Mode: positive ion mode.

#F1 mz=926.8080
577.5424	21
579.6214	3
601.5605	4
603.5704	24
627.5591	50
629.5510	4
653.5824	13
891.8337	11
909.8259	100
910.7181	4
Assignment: Ion formula probably C59H108NO6+. This scan alone may not settle the call. Much of the strong signal is not assigned to this ion. Eluted at 68.2 min.

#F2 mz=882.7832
535.5389	54	C36H71O2+
537.5344	3
583.6028	3
599.5823	3
611.5801	21
622.5612	2
623.5118	8
625.5380	5
865.7813	100	C57H103NO4+•
866.6581	2
Assignment: Ion formula probably C57H104NO5+. This scan alone may not settle the call. Confidence 0.76. Eluted at 68.2 min.

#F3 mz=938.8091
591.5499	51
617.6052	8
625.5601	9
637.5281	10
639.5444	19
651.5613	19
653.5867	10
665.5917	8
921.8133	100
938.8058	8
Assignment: Ion formula probably C60H108NO6+. Eluted at 68.2 min.

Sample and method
Organism or sample type: Homo sapiens
Acquired on: LTQ Orbitrap Velos
Preparation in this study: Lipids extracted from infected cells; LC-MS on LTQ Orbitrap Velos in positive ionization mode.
Sample metadata: treatment: icSARS-CoV delta ORF6 mutant infection; method: lipidomics, positive ionization, LTQ Orbitrap Velos; time: 0 h post-infection; material: cells; dose: MOI 5; strain: 2B4
Project: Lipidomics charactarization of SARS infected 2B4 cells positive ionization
